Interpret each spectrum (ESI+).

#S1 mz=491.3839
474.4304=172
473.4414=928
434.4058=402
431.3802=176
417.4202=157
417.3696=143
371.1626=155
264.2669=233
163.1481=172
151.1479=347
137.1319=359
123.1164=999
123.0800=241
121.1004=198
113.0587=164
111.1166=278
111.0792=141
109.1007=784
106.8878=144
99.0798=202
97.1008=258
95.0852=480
Small ions: 151.1479 C11H19+, 137.1319 C10H17+, 123.1164 C9H15+, 109.1007 C8H13+, 95.0852 C7H11+. Retention 45.4 min.

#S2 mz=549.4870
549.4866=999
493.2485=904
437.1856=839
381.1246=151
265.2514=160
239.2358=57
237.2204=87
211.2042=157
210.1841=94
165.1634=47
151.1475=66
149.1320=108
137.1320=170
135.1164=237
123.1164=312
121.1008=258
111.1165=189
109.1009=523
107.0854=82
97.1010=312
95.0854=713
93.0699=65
Fragment formulas: 109.1009 C8H13+, 95.0854 C7H11+. Tentative composition C35H65O4+. Estimated probability 0.51. Retention 45.6 min.

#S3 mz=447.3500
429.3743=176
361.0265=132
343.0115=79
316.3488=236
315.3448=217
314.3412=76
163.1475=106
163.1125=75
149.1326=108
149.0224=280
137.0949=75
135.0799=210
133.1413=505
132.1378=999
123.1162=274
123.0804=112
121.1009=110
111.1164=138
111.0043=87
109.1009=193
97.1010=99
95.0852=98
Small ions: 132.1378 C7H18NO+, 123.1162 C9H15+, 121.1009 C9H13+, 111.1164 C8H15+, 109.1009 C8H13+. Retention 45.7 min.

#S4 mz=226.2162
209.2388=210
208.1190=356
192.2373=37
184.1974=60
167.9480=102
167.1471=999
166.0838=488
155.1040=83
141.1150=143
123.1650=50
Tentative composition C14H28NO+. A better scan would help confirm this. Some main peaks are unassigned, so the spectrum may be mixed. Retention 45.8 min.

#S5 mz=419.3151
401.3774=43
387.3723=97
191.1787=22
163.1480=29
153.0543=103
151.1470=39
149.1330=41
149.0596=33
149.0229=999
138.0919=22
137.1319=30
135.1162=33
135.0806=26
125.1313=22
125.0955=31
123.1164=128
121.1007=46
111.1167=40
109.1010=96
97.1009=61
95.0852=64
Likely formula C26H42O4 ([M+H]+, ion C26H43O4+). Class: Benzene and substituted derivatives. A better scan would help confirm this. Estimated probability 0.79. Retention 45.8 min.
Possible structures for C26H42O4 [M+H]+ (probability): Diisononyl phthalate, CC(C)CCCCCCOC(=O)c1ccccc1C(=O)OCCCCCCC(C)C (30%) | 2-(16-methylheptadecoxycarbonyl)benzoic acid, CC(C)CCCCCCCCCCCCCCCOC(=O)c1ccccc1C(=O)O (4%) | Octyl decyl phthalate, CCCCCCCCCCOC(=O)c1ccccc1C(=O)OCCCCCCCC (3%) | not listed (63%)

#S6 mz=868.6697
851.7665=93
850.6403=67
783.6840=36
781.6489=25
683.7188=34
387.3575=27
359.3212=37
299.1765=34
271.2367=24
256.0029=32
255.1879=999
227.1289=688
The ion is C46H94NO13+. A better scan would help confirm this. Some main peaks are unassigned, so the spectrum may be mixed. Retention 45.9 min.

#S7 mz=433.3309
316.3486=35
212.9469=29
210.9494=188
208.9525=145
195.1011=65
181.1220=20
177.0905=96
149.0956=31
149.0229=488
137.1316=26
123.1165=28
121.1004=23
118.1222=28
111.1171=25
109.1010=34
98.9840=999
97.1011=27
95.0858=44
Tentative composition C27H45O4+. Some main peaks are unassigned, so the spectrum may be mixed. Retention 46.1 min.

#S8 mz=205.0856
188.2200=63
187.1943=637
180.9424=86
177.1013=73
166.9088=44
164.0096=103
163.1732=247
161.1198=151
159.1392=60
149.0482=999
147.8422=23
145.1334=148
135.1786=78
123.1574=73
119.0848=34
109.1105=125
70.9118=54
The ion is C12H13O3+. A better scan would help confirm this. Some main peaks are unassigned, so the spectrum may be mixed. Retention 46.2 min.

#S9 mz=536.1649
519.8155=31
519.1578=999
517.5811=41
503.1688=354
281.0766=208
Likely siloxane background ion. A better scan would help confirm this. Estimated probability 0.93. Retention 46.2 min.

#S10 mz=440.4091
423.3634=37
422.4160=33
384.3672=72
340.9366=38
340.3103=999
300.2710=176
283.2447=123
The ion is C27H54NO3+. A better scan would help confirm this. Estimated probability 0.97. Retention 46.3 min.

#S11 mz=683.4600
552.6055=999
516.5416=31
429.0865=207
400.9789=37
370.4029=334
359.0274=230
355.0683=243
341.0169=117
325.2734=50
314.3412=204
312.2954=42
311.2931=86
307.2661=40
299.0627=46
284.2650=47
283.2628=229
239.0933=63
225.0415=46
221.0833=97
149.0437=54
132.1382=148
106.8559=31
The ion is C40H63N2O7+. This ion alone may not settle the call. Retention 46.6 min.

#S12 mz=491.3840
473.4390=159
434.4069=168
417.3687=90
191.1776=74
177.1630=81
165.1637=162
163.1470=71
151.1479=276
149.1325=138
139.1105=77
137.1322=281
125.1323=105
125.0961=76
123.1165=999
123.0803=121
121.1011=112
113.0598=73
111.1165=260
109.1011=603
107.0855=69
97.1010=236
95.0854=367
Small ions: 151.1479 C11H19+, 137.1322 C10H17+, 123.1165 C9H15+, 109.1011 C8H13+, 95.0854 C7H11+. Formula candidates: C29H51N2O4+, score 0.58; C34H51O2+, score 0.09. Top candidate: [M+H]+ of C29H50N2O4. Retention 46.6 min.

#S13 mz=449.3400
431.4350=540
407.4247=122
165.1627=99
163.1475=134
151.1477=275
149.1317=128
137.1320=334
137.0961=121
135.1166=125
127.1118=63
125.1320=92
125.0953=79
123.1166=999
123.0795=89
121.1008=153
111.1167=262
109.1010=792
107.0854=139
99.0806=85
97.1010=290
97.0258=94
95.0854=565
Small ions: 137.1320 C10H17+, 123.1166 C9H15+, 109.1010 C8H13+, 97.1010 C7H13+, 95.0854 C7H11+. Formula candidates: C31H45O2+, score 0.55. Retention 46.6 min.

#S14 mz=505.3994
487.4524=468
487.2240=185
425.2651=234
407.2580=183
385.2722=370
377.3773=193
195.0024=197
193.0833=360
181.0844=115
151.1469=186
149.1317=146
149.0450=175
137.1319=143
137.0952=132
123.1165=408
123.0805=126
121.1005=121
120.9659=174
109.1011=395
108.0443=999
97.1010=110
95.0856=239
Small ions: 149.1317 C11H17+, 137.1319 C10H17+, 123.1165 C9H15+, 109.1011 C8H13+, 95.0856 C7H11+. Retention 46.8 min.

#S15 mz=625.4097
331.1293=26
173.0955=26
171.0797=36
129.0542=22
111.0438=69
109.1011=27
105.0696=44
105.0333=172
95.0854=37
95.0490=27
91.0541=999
Small ions: 91.0541 C7H7+. Commonly read as 91.0541 (benzyl or tropylium), though other structures fit. Formula candidates: C38H57O7+, score 0.28. Retention 46.9 min.

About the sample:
Organism or sample type: Homo sapiens
Mass spectrometer: LTQ Orbitrap Velos
Method: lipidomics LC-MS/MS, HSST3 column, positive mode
Material: primary lung fibroblasts
Treatment: icMERS-CoV infection
Time: 12 h
Title: Primary human fibroblasts Lipidome response to an icMERS coronavirus (GNPS)
Accession: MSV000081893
